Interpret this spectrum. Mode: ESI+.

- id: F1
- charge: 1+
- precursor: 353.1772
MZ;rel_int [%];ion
57.057;5;
66.024;7;
67.027;6;
71.086;7;C5H11+
81.070;9;C6H9+
95.085;6;C7H11+
100.944;6;
170.032;6;
333.152;11;
335.167;100;C20H20FN4+
353.178;23;C20H22FN4O+ (precursor)
-> The ion is C20H22FN4O+. A better scan would help confirm this. Confidence 0.91. Observed at 394 s.

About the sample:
Organism or sample type: Mus musculus
Acquired on: Q Exactive
Preparation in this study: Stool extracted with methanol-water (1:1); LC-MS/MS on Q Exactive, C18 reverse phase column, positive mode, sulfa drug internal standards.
Sample metadata: time: post stress; strain: C57BL/6N; treatment: BBS (control); latitude and longitude as deposited: 42.06 N, 87.67 W; sleep: sleep deprivation; extract: methanol-water (1:1); material: stool; method: C18 reverse phase, positive mode, Q Exactive
Title: ONR Primary - Stool
